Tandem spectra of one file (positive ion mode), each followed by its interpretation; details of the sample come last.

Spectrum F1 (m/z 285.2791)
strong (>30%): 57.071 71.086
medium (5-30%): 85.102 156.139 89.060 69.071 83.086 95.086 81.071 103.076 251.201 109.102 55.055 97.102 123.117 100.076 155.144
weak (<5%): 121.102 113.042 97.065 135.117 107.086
Tentatively stearic acid, CCCCCCCCCCCCCCCCCC(=O)O or a related isomer (C18H36O2, [M+H]+). Class: Fatty Acyls. Confidence 0.51. It comes off at 1877 s.
Peaks:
- 55.055 C4H7+
- 57.071 C4H9+
- 69.071 C5H9+
- 71.086 C5H11+
- 81.071 C6H9+
- 83.086 C6H11+
- 85.102 C6H13+
- 95.086 C7H11+
- 97.065 C6H9O+
- 97.102 C7H13+
- 103.076 C5H11O2+
- 109.102 C8H13+
- 121.102 C9H13+
- 123.117 C9H15+
- 135.117 C10H15+
- 155.144 C10H19O+
Ranked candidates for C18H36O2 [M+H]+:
- stearic acid, CCCCCCCCCCCCCCCCCC(=O)O (0.51)
- ethyl hexadecanoate, CCCCCCCCCCCCCCCC(=O)OCC (0.06)
- not listed (0.43)

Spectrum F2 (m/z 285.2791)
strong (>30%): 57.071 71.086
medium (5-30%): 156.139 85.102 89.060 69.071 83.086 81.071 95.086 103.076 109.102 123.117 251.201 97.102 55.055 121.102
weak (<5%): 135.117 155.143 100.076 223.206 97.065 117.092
A weak lead: FA 16:0 ethyl ester, C18H36O2, [M+H]+. Confidence 0.52. It comes off at 1878 s.
Peaks:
- 55.055 C4H7+
- 57.071 C4H9+
- 69.071 C5H9+
- 71.086 C5H11+
- 81.071 C6H9+
- 83.086 C6H11+
- 85.102 C6H13+
- 95.086 C7H11+
- 97.065 C6H9O+
- 97.102 C7H13+
- 103.076 C5H11O2+
- 109.102 C8H13+
- 117.092 C6H13O2+
- 121.102 C9H13+
- 123.117 C9H15+
- 135.117 C10H15+
- 155.143 C10H19O+
- 223.206 C15H27O+ (C3H10O lost)

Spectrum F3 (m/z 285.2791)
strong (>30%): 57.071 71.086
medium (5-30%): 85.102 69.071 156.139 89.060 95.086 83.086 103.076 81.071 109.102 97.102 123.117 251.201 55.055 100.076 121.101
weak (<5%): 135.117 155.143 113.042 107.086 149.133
Tentatively stearic acid, CCCCCCCCCCCCCCCCCC(=O)O or a related isomer (C18H36O2, [M+H]+). Confidence 0.51. It comes off at 1879 s.
Peaks:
- 55.055 C4H7+
- 57.071 C4H9+
- 69.071 C5H9+
- 71.086 C5H11+
- 81.071 C6H9+
- 83.086 C6H11+
- 85.102 C6H13+
- 95.086 C7H11+
- 97.102 C7H13+
- 103.076 C5H11O2+
- 107.086 C8H11+
- 109.102 C8H13+
- 121.101 C9H13+
- 123.117 C9H15+
- 135.117 C10H15+
- 155.143 C10H19O+
Ranked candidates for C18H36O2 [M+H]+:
- stearic acid, CCCCCCCCCCCCCCCCCC(=O)O (0.51)
- ethyl hexadecanoate, CCCCCCCCCCCCCCCC(=O)OCC (0.06)
- not listed (0.43)

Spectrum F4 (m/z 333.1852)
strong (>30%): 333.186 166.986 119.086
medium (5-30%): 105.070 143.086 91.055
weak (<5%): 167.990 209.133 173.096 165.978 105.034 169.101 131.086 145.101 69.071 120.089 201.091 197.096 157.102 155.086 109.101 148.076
Ion formula C23H25O2+; adduct and structure open. Confidence 0.96. It comes off at 1879 s.
Peaks:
- 91.055 C7H7+
- 105.034 C7H5O+
- 105.070 C8H9+
- 119.086 C9H11+
- 143.086 C11H11+
- 173.096 C12H13O+
- 209.133 C16H17+
- 333.186 precursor

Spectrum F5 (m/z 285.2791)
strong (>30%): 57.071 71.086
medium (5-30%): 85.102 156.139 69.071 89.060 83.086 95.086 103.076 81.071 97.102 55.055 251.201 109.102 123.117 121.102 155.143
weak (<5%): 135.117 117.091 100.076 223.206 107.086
Tentatively stearic acid, CCCCCCCCCCCCCCCCCC(=O)O or a related isomer (C18H36O2, [M+H]+). Class: Fatty Acyls. Confidence 0.51. It comes off at 1879 s.
Peaks:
- 55.055 C4H7+
- 57.071 C4H9+
- 69.071 C5H9+
- 71.086 C5H11+
- 81.071 C6H9+
- 83.086 C6H11+
- 85.102 C6H13+
- 95.086 C7H11+
- 97.102 C7H13+
- 103.076 C5H11O2+
- 107.086 C8H11+
- 109.102 C8H13+
- 117.091 C6H13O2+
- 121.102 C9H13+
- 123.117 C9H15+
- 135.117 C10H15+
- 155.143 C10H19O+
- 223.206 C15H27O+ (C3H10O lost)
Ranked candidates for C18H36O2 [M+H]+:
- stearic acid, CCCCCCCCCCCCCCCCCC(=O)O (0.51)
- ethyl hexadecanoate, CCCCCCCCCCCCCCCC(=O)OCC (0.06)
- not listed (0.43)

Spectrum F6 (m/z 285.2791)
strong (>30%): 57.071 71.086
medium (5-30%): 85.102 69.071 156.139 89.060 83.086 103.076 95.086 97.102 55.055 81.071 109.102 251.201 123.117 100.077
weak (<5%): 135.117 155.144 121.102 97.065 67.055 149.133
Tentatively stearic acid, CCCCCCCCCCCCCCCCCC(=O)O or a related isomer (C18H36O2, [M+H]+). Class: Fatty Acyls. Confidence 0.51. It comes off at 1880 s.
Peaks:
- 55.055 C4H7+
- 57.071 C4H9+
- 67.055 C5H7+
- 69.071 C5H9+
- 71.086 C5H11+
- 81.071 C6H9+
- 83.086 C6H11+
- 85.102 C6H13+
- 95.086 C7H11+
- 97.065 C6H9O+
- 97.102 C7H13+
- 103.076 C5H11O2+
- 109.102 C8H13+
- 121.102 C9H13+
- 123.117 C9H15+
- 135.117 C10H15+
- 149.133 C11H17+
- 155.144 C10H19O+
Ranked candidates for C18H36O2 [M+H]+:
- stearic acid, CCCCCCCCCCCCCCCCCC(=O)O (0.51)
- ethyl hexadecanoate, CCCCCCCCCCCCCCCC(=O)OCC (0.06)
- not listed (0.43)

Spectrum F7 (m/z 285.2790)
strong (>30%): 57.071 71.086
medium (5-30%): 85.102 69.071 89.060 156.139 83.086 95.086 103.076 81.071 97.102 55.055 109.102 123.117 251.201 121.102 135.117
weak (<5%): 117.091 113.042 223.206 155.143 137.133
Tentatively stearic acid, CCCCCCCCCCCCCCCCCC(=O)O or a related isomer (C18H36O2, [M+H]+). Confidence 0.51. It comes off at 1881 s.
Peaks:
- 55.055 C4H7+
- 57.071 C4H9+
- 69.071 C5H9+
- 71.086 C5H11+
- 81.071 C6H9+
- 83.086 C6H11+
- 85.102 C6H13+
- 95.086 C7H11+
- 97.102 C7H13+
- 103.076 C5H11O2+
- 109.102 C8H13+
- 117.091 C6H13O2+
- 121.102 C9H13+
- 123.117 C9H15+
- 135.117 C10H15+
- 137.133 C10H17+
- 155.143 C10H19O+
- 223.206 C15H27O+ (C3H10O lost)
Ranked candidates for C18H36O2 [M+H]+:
- stearic acid, CCCCCCCCCCCCCCCCCC(=O)O (0.51)
- ethyl hexadecanoate, CCCCCCCCCCCCCCCC(=O)OCC (0.06)
- not listed (0.43)

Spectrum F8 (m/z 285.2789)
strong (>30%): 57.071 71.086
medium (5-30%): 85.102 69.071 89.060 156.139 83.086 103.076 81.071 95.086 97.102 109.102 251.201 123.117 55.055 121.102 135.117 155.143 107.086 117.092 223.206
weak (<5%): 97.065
A weak lead: FA 16:0 ethyl ester, C18H36O2, [M+H]+. Confidence 0.52. It comes off at 1882 s.
Peaks:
- 55.055 C4H7+
- 57.071 C4H9+
- 69.071 C5H9+
- 71.086 C5H11+
- 81.071 C6H9+
- 83.086 C6H11+
- 85.102 C6H13+
- 95.086 C7H11+
- 97.065 C6H9O+
- 97.102 C7H13+
- 103.076 C5H11O2+
- 107.086 C8H11+
- 109.102 C8H13+
- 117.092 C6H13O2+
- 121.102 C9H13+
- 123.117 C9H15+
- 135.117 C10H15+
- 155.143 C10H19O+
- 223.206 C15H27O+ (C3H10O lost)

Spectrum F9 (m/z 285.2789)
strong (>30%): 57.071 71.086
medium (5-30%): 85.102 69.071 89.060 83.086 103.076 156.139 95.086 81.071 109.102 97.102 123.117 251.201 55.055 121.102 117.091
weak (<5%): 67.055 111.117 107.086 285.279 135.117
A weak lead: FA 16:0 ethyl ester, C18H36O2, [M+H]+. Confidence 0.52. It comes off at 1883 s.
Peaks:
- 55.055 C4H7+
- 57.071 C4H9+
- 67.055 C5H7+
- 69.071 C5H9+
- 71.086 C5H11+
- 81.071 C6H9+
- 83.086 C6H11+
- 85.102 C6H13+
- 95.086 C7H11+
- 97.102 C7H13+
- 103.076 C5H11O2+
- 107.086 C8H11+
- 109.102 C8H13+
- 111.117 C8H15+
- 117.091 C6H13O2+
- 121.102 C9H13+
- 123.117 C9H15+
- 135.117 C10H15+
- 285.279 precursor

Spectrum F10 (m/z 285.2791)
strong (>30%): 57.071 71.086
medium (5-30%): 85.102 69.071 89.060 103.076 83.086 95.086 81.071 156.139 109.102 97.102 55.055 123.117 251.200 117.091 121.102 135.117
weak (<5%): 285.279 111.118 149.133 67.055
Tentatively stearic acid, CCCCCCCCCCCCCCCCCC(=O)O or a related isomer (C18H36O2, [M+H]+). Confidence 0.51. It comes off at 1884 s.
Peaks:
- 55.055 C4H7+
- 57.071 C4H9+
- 69.071 C5H9+
- 71.086 C5H11+
- 81.071 C6H9+
- 83.086 C6H11+
- 85.102 C6H13+
- 95.086 C7H11+
- 97.102 C7H13+
- 103.076 C5H11O2+
- 109.102 C8H13+
- 111.118 C8H15+
- 117.091 C6H13O2+
- 121.102 C9H13+
- 123.117 C9H15+
- 135.117 C10H15+
- 149.133 C11H17+
- 285.279 precursor
Ranked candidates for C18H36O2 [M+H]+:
- stearic acid, CCCCCCCCCCCCCCCCCC(=O)O (0.51)
- ethyl hexadecanoate, CCCCCCCCCCCCCCCC(=O)OCC (0.06)
- not listed (0.43)

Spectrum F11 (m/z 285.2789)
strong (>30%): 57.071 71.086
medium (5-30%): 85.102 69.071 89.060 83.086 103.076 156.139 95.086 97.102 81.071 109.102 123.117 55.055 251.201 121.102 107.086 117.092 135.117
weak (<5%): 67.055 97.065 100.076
A weak lead: FA 16:0 ethyl ester, C18H36O2, [M+H]+. Confidence 0.52. It comes off at 1884 s.
Peaks:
- 55.055 C4H7+
- 57.071 C4H9+
- 67.055 C5H7+
- 69.071 C5H9+
- 71.086 C5H11+
- 81.071 C6H9+
- 83.086 C6H11+
- 85.102 C6H13+
- 95.086 C7H11+
- 97.065 C6H9O+
- 97.102 C7H13+
- 103.076 C5H11O2+
- 107.086 C8H11+
- 109.102 C8H13+
- 117.092 C6H13O2+
- 121.102 C9H13+
- 123.117 C9H15+
- 135.117 C10H15+

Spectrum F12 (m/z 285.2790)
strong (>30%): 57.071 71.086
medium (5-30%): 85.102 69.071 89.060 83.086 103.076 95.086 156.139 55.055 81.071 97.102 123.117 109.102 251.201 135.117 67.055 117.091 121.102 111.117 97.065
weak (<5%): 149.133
Tentatively stearic acid, CCCCCCCCCCCCCCCCCC(=O)O or a related isomer (C18H36O2, [M+H]+). Confidence 0.51. It comes off at 1887 s.
Peaks:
- 55.055 C4H7+
- 57.071 C4H9+
- 67.055 C5H7+
- 69.071 C5H9+
- 71.086 C5H11+
- 81.071 C6H9+
- 83.086 C6H11+
- 85.102 C6H13+
- 95.086 C7H11+
- 97.065 C6H9O+
- 97.102 C7H13+
- 103.076 C5H11O2+
- 109.102 C8H13+
- 111.117 C8H15+
- 117.091 C6H13O2+
- 121.102 C9H13+
- 123.117 C9H15+
- 135.117 C10H15+
- 149.133 C11H17+
Ranked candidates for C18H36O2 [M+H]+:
- stearic acid, CCCCCCCCCCCCCCCCCC(=O)O (0.51)
- ethyl hexadecanoate, CCCCCCCCCCCCCCCC(=O)OCC (0.06)
- not listed (0.43)

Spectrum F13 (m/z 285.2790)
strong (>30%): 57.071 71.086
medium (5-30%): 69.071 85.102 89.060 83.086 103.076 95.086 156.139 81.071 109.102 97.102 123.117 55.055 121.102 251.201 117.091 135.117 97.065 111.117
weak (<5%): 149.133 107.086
A weak lead: FA 16:0 ethyl ester, C18H36O2, [M+H]+. Confidence 0.52. It comes off at 1887 s.
Peaks:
- 55.055 C4H7+
- 57.071 C4H9+
- 69.071 C5H9+
- 71.086 C5H11+
- 81.071 C6H9+
- 83.086 C6H11+
- 85.102 C6H13+
- 95.086 C7H11+
- 97.065 C6H9O+
- 97.102 C7H13+
- 103.076 C5H11O2+
- 107.086 C8H11+
- 109.102 C8H13+
- 111.117 C8H15+
- 117.091 C6H13O2+
- 121.102 C9H13+
- 123.117 C9H15+
- 135.117 C10H15+
- 149.133 C11H17+

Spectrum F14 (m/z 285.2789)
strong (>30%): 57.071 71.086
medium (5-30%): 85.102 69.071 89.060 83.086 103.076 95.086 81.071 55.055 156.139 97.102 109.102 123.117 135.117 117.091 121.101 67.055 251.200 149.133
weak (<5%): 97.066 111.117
Tentatively stearic acid, CCCCCCCCCCCCCCCCCC(=O)O or a related isomer (C18H36O2, [M+H]+). Confidence 0.51. It comes off at 1888 s.
Peaks:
- 55.055 C4H7+
- 57.071 C4H9+
- 67.055 C5H7+
- 69.071 C5H9+
- 71.086 C5H11+
- 81.071 C6H9+
- 83.086 C6H11+
- 85.102 C6H13+
- 95.086 C7H11+
- 97.066 C6H9O+
- 97.102 C7H13+
- 103.076 C5H11O2+
- 109.102 C8H13+
- 111.117 C8H15+
- 117.091 C6H13O2+
- 121.101 C9H13+
- 123.117 C9H15+
- 135.117 C10H15+
- 149.133 C11H17+
Ranked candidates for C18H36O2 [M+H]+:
- stearic acid, CCCCCCCCCCCCCCCCCC(=O)O (0.51)
- ethyl hexadecanoate, CCCCCCCCCCCCCCCC(=O)OCC (0.06)
- not listed (0.43)

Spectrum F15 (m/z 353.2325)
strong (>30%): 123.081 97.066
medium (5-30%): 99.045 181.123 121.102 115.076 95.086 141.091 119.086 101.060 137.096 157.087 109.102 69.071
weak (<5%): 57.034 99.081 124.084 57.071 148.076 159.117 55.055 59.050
Likely formula C20H32O5 ([M+H]+, ion C20H33O5+). Confidence 0.82. It comes off at 1889 s.
Peaks:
- 57.034 C3H5O+
- 69.071 C5H9+
- 95.086 C7H11+
- 97.066 C6H9O+
- 99.045 C5H7O2+
- 99.081 C6H11O+
- 101.060 C5H9O2+
- 109.102 C8H13+
- 115.076 C6H11O2+
- 119.086 C9H11+
- 121.102 C9H13+
- 123.081 C8H11O+
- 137.096 C9H13O+
- 141.091 C8H13O2+
- 157.087 C8H13O3+
- 181.123 C11H17O2+

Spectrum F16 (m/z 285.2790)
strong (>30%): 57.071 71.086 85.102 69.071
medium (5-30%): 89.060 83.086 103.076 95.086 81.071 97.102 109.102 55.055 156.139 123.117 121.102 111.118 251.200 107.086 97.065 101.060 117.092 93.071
A weak lead: FA 16:0 ethyl ester, C18H36O2, [M+H]+. Confidence 0.53. It comes off at 1890 s.
Peaks:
- 55.055 C4H7+
- 57.071 C4H9+
- 69.071 C5H9+
- 71.086 C5H11+
- 81.071 C6H9+
- 83.086 C6H11+
- 85.102 C6H13+
- 93.071 C7H9+
- 95.086 C7H11+
- 97.065 C6H9O+
- 97.102 C7H13+
- 101.060 C5H9O2+
- 103.076 C5H11O2+
- 107.086 C8H11+
- 109.102 C8H13+
- 111.118 C8H15+
- 117.092 C6H13O2+
- 121.102 C9H13+
- 123.117 C9H15+

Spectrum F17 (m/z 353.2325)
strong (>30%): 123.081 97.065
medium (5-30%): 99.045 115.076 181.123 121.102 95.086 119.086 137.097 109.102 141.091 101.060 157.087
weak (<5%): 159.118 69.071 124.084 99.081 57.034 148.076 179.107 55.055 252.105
Likely formula C20H32O5 ([M+H]+, ion C20H33O5+). Confidence 0.82. It comes off at 1894 s.
Peaks:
- 69.071 C5H9+
- 95.086 C7H11+
- 97.065 C6H9O+
- 99.045 C5H7O2+
- 99.081 C6H11O+
- 101.060 C5H9O2+
- 109.102 C8H13+
- 115.076 C6H11O2+
- 119.086 C9H11+
- 121.102 C9H13+
- 123.081 C8H11O+
- 137.097 C9H13O+
- 141.091 C8H13O2+
- 157.087 C8H13O3+
- 159.118 C12H15+
- 181.123 C11H17O2+

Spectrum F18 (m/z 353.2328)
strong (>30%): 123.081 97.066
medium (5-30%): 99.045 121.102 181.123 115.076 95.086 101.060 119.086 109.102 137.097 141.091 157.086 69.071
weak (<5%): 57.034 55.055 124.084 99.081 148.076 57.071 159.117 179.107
Ion formula probably C20H33O5+. Confidence 0.52. It comes off at 1895 s.
Peaks:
- 55.055 C4H7+
- 57.034 C3H5O+
- 69.071 C5H9+
- 95.086 C7H11+
- 97.066 C6H9O+
- 99.045 C5H7O2+
- 99.081 C6H11O+
- 101.060 C5H9O2+
- 109.102 C8H13+
- 115.076 C6H11O2+
- 119.086 C9H11+
- 121.102 C9H13+
- 123.081 C8H11O+
- 137.097 C9H13O+
- 141.091 C8H13O2+
- 157.086 C8H13O3+
- 181.123 C11H17O2+

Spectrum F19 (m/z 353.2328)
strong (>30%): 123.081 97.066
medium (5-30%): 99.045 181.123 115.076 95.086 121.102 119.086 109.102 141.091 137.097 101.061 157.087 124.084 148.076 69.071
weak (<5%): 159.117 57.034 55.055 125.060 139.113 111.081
Ion formula probably C20H33O5+. Confidence 0.52. It comes off at 1896 s.
Peaks:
- 55.055 C4H7+
- 57.034 C3H5O+
- 69.071 C5H9+
- 95.086 C7H11+
- 97.066 C6H9O+
- 99.045 C5H7O2+
- 101.061 C5H9O2+
- 109.102 C8H13+
- 115.076 C6H11O2+
- 119.086 C9H11+
- 121.102 C9H13+
- 123.081 C8H11O+
- 137.097 C9H13O+
- 141.091 C8H13O2+
- 157.087 C8H13O3+
- 159.117 C12H15+
- 181.123 C11H17O2+

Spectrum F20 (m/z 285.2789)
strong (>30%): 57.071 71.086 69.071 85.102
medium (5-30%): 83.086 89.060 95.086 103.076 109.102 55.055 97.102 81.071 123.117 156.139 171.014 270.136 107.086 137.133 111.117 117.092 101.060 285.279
A weak lead: FA 16:0 ethyl ester, C18H36O2, [M+H]+. Confidence 0.52. It comes off at 1896 s.
Peaks:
- 55.055 C4H7+
- 57.071 C4H9+
- 69.071 C5H9+
- 71.086 C5H11+
- 81.071 C6H9+
- 83.086 C6H11+
- 85.102 C6H13+
- 95.086 C7H11+
- 97.102 C7H13+
- 101.060 C5H9O2+
- 103.076 C5H11O2+
- 107.086 C8H11+
- 109.102 C8H13+
- 111.117 C8H15+
- 117.092 C6H13O2+
- 123.117 C9H15+
- 137.133 C10H17+
- 285.279 precursor

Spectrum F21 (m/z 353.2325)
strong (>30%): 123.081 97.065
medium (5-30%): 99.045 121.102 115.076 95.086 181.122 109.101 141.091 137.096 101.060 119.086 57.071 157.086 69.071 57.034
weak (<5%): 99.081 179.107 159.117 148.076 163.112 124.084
Likely formula C20H32O5 ([M+H]+, ion C20H33O5+). Confidence 0.82. It comes off at 1897 s.
Peaks:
- 57.034 C3H5O+
- 57.071 C4H9+
- 69.071 C5H9+
- 95.086 C7H11+
- 97.065 C6H9O+
- 99.045 C5H7O2+
- 99.081 C6H11O+
- 101.060 C5H9O2+
- 109.101 C8H13+
- 115.076 C6H11O2+
- 119.086 C9H11+
- 121.102 C9H13+
- 123.081 C8H11O+
- 137.096 C9H13O+
- 141.091 C8H13O2+
- 157.086 C8H13O3+
- 159.117 C12H15+
- 179.107 C11H15O2+
- 181.122 C11H17O2+

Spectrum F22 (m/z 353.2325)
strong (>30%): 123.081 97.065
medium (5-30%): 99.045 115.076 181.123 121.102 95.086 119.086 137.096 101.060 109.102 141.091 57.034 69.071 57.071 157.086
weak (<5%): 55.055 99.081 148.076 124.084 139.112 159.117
Likely formula C20H32O5 ([M+H]+, ion C20H33O5+). Confidence 0.82. It comes off at 1897 s.
Peaks:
- 55.055 C4H7+
- 57.034 C3H5O+
- 57.071 C4H9+
- 69.071 C5H9+
- 95.086 C7H11+
- 97.065 C6H9O+
- 99.045 C5H7O2+
- 99.081 C6H11O+
- 101.060 C5H9O2+
- 109.102 C8H13+
- 115.076 C6H11O2+
- 119.086 C9H11+
- 121.102 C9H13+
- 123.081 C8H11O+
- 137.096 C9H13O+
- 141.091 C8H13O2+
- 157.086 C8H13O3+
- 181.123 C11H17O2+

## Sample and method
Source given for the study: environmental samples
Sample: material: fracking fluid; method: hydroxyl derivatization
Title: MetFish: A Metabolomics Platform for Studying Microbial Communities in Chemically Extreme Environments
